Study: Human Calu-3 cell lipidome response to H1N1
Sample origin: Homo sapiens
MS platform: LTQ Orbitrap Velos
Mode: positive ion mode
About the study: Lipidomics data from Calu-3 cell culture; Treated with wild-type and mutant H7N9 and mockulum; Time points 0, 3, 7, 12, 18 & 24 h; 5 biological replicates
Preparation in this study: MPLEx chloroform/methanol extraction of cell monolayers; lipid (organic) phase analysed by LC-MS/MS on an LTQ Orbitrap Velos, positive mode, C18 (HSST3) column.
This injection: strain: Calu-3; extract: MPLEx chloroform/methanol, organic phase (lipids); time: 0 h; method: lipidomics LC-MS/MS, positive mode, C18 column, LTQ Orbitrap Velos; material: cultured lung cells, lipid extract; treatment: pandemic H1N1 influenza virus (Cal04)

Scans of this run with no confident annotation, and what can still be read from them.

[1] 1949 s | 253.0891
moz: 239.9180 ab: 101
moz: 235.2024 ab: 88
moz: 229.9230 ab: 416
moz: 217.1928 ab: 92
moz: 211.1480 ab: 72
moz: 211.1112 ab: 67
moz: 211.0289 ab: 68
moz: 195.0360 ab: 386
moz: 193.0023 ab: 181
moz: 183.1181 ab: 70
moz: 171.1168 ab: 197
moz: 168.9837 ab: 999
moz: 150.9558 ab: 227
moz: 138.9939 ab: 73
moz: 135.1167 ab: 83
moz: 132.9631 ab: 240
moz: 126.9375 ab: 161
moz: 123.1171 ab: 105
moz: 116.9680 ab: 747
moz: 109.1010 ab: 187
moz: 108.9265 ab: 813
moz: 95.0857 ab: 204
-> Fragments with one fitting formula: 171.1168 C13H15+, 135.1167 C10H15+, 123.1171 C9H15+, 109.1010 C8H13+, 95.0857 C7H11+.

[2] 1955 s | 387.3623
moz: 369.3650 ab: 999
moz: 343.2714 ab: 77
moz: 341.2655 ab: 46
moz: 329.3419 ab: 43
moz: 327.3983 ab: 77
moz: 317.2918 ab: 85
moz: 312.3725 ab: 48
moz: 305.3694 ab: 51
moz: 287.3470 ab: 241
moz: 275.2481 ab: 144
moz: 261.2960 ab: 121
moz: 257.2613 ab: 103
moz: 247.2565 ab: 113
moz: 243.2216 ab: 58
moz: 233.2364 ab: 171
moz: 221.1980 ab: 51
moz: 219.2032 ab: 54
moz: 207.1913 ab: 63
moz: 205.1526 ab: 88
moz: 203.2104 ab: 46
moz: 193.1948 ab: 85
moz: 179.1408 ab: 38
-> Ion formula C27H47O+; adduct and structure open. This scan alone may not settle the call. Much of the strong signal is not assigned to this ion.

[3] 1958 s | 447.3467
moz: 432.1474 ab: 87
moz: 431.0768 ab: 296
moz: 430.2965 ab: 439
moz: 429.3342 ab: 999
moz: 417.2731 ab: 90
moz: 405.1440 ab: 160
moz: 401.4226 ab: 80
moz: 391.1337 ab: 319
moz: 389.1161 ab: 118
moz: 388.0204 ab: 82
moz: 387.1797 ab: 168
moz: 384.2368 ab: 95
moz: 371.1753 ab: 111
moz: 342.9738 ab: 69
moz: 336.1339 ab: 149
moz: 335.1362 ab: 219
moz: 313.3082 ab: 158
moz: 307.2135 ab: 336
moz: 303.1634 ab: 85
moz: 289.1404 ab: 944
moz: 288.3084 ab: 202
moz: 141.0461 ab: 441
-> Best ion formula, uncertain: C28H47O4+.

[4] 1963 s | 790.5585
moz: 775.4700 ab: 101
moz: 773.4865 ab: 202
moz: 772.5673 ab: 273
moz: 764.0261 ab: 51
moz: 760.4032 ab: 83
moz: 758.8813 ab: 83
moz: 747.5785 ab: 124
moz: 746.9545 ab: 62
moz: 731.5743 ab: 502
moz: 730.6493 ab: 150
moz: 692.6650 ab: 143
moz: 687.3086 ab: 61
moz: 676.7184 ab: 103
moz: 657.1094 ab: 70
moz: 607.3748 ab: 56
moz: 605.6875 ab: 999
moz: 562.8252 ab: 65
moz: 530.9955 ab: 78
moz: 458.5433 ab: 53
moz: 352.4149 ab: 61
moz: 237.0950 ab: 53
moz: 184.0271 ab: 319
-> Ion formula C42H81NO10P+; adduct and structure open. This scan alone may not settle the call. Much of the strong signal is not assigned to this ion.

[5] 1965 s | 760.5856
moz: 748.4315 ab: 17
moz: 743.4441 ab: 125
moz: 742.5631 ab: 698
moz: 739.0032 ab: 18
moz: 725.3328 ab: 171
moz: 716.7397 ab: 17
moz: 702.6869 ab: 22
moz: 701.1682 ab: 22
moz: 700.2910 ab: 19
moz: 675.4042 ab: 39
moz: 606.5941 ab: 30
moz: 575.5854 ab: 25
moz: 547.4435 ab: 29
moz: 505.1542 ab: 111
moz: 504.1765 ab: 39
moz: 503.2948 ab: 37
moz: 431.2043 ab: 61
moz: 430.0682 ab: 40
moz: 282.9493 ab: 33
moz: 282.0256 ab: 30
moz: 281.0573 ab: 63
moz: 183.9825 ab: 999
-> Ion formula C42H83NO8P+; adduct and structure open. Much of the strong signal is not assigned to this ion.

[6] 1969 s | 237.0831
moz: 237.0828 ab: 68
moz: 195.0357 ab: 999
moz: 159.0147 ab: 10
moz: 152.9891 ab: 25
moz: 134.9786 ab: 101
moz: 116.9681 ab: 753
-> Probably not a sample metabolite as such: calcium adduct ion, CaC8H21O3S+. (p = 0.93)

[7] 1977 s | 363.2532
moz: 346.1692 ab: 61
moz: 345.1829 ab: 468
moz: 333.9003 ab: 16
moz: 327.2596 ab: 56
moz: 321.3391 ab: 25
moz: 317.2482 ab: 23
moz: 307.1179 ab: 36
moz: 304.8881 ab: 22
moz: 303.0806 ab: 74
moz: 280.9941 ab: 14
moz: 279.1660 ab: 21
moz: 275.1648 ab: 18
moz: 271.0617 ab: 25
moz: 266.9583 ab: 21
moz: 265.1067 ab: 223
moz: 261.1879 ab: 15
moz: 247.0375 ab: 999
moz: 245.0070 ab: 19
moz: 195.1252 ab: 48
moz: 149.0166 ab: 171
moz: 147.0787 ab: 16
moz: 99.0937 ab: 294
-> Ion formula C22H35O4+; adduct and structure open. This scan alone may not settle the call. Much of the strong signal is not assigned to this ion.

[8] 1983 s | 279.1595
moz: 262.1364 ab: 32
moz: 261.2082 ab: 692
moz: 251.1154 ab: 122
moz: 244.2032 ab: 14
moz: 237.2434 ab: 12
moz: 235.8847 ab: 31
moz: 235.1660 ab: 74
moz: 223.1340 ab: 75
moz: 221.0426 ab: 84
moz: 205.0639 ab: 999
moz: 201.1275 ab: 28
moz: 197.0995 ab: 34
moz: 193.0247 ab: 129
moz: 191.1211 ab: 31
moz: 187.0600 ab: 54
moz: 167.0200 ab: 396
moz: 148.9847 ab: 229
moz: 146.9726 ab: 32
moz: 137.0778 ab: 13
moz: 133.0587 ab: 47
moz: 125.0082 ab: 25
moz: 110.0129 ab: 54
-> Ion formula C16H23O4+; adduct and structure open. This scan alone may not settle the call. Much of the strong signal is not assigned to this ion.

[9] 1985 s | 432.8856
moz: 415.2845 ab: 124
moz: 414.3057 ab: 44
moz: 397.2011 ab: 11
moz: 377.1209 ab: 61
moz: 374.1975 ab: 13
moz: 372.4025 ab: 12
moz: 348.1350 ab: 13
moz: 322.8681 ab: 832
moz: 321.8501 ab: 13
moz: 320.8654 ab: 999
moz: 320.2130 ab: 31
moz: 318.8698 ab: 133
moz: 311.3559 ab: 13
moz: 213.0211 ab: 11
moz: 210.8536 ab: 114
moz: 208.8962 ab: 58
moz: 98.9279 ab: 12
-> Reads as inorganic or metal-containing ion. This scan alone may not settle the call. (p = 0.78)

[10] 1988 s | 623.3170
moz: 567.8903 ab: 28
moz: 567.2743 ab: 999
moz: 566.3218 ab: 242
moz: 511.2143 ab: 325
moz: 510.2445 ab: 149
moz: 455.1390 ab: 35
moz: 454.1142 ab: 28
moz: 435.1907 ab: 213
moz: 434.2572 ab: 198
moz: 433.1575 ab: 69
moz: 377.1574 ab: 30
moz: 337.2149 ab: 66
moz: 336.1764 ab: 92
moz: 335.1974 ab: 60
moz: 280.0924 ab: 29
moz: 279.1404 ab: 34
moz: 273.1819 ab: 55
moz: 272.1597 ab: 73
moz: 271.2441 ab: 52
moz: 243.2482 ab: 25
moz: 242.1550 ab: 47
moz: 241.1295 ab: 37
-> Best ion formula, uncertain: C33H51O7P2+. The selected precursor is its M+2 isotope peak.

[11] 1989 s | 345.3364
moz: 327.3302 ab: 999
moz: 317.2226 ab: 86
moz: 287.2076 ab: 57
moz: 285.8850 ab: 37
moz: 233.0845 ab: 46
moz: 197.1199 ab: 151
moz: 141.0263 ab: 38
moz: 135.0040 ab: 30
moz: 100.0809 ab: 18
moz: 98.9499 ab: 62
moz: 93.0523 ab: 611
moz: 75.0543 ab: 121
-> Best ion formula, uncertain: C21H45O3+.

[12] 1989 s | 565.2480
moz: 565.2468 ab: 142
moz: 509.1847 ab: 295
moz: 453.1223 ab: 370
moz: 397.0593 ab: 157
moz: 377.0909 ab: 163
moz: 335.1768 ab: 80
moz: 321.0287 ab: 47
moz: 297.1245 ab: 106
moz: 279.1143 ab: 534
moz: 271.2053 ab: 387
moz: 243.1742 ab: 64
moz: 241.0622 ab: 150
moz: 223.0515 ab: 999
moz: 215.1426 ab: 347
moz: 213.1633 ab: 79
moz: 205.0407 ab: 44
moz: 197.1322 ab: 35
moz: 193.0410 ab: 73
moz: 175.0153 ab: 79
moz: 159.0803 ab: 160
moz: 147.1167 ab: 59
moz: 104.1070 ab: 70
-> Best ion formula, uncertain: C29H43O7P2+. (p = 0.58).
Annotated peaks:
  147.1167 C11H15+
  159.0803 C11H11O+
  175.0153 C6H8O4P+
  213.1633 C16H21+
  215.1426 C15H19O+
  223.0515 C11H12O3P+
  241.0622 C11H14O4P+
  243.1742 C17H23O+
  271.2053 C19H27O+
  279.1143 C15H20O3P+
  297.1245 C15H22O4P+
  321.0287 C11H15O7P2+
  335.1768 C19H28O3P+
  377.0909 C15H23O7P2+
  397.0593 C17H19O7P2+
  453.1223 C21H27O7P2+
  509.1847 C25H35O7P2+ (loss of C4H8)
  565.2468 C29H43O7P2+ (precursor)

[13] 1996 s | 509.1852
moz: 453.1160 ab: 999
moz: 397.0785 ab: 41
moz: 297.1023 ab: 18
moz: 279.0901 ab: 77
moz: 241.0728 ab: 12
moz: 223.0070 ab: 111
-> No confident match or formula.

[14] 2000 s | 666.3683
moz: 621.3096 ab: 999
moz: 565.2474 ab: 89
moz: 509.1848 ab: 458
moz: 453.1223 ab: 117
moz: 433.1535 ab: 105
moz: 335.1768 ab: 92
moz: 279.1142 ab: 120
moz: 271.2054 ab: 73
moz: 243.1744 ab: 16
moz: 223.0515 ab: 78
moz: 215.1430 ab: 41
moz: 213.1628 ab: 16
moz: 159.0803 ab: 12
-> Losses from the precursor: C2H7N to 621.3096. Formula candidates: C29H57NNaO14+ 0.08.

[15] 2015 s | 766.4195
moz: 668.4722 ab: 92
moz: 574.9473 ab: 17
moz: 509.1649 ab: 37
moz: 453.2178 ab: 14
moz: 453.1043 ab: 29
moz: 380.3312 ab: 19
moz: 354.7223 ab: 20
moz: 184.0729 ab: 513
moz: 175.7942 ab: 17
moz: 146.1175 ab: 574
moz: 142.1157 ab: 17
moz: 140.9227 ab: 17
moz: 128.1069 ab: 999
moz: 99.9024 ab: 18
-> Fragments with one fitting formula: 146.1175 C7H16NO2+, 128.1069 C7H14NO+.

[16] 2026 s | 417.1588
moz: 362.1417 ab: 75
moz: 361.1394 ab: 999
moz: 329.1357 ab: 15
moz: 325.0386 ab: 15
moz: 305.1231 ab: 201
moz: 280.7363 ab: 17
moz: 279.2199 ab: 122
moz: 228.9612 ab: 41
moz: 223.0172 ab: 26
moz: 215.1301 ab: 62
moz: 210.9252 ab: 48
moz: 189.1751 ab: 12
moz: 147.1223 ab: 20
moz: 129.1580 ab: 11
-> Best ion formula, uncertain: C19H31O6P2+. This scan alone may not settle the call.

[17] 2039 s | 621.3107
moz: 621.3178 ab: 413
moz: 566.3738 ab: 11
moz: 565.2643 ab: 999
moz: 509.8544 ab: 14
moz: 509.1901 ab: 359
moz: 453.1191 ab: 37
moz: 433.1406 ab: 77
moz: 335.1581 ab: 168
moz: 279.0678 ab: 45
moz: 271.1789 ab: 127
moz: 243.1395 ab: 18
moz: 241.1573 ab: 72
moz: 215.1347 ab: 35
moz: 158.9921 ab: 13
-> Ion formula C33H51O7P2+; adduct and structure open. This scan alone may not settle the call.

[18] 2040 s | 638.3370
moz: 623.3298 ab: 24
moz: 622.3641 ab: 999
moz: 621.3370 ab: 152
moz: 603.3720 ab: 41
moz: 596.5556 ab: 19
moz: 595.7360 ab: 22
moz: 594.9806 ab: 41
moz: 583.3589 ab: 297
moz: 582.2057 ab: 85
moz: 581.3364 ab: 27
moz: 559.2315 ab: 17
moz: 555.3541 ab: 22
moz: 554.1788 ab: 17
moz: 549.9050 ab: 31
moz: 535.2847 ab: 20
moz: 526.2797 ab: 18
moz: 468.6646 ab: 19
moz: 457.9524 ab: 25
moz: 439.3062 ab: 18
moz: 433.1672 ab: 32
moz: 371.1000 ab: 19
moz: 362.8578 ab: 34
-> Best ion formula, uncertain: C33H54NO7P2+. This ion alone may not settle the call. Much of the strong signal is not assigned to this ion.

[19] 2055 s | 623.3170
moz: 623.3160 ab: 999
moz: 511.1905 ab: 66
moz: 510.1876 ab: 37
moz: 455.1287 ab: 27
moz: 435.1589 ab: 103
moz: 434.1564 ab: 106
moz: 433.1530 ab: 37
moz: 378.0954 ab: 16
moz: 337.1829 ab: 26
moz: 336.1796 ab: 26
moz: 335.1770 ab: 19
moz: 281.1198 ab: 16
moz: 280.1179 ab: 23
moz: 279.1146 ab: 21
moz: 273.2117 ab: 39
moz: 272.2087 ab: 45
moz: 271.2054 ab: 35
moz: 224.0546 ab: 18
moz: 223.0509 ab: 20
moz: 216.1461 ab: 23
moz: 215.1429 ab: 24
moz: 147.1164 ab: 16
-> Fragments with one fitting formula: 147.1164 C11H15+.

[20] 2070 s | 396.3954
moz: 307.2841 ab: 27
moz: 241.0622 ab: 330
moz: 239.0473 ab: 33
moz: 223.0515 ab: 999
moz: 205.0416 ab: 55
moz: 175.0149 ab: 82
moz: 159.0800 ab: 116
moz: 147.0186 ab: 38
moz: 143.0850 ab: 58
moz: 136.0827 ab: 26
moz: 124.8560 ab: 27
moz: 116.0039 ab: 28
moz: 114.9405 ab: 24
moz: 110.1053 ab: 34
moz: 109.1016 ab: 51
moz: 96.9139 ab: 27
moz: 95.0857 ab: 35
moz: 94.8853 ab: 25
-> Fragments with one fitting formula: 143.0850 C11H11+, 109.1016 C8H13+.

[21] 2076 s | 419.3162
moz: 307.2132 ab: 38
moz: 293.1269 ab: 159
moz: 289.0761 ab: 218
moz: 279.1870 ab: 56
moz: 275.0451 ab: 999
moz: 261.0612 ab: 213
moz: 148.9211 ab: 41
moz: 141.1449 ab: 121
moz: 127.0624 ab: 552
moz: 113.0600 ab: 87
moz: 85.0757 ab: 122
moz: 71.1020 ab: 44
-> Fragments with one fitting formula: 113.0600 C6H9O2+, 85.0757 C4H9N2+.

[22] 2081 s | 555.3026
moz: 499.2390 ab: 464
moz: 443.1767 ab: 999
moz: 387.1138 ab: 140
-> Ion C36H44O3P+, likely [M+H]+ of C36H43O3P; structure open. Class: Benzene and substituted derivatives. (p = 0.86).
Annotated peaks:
  387.1138 C24H20O3P+
  443.1767 C28H28O3P+
  499.2390 C32H36O3P+ (loss of C4H8)
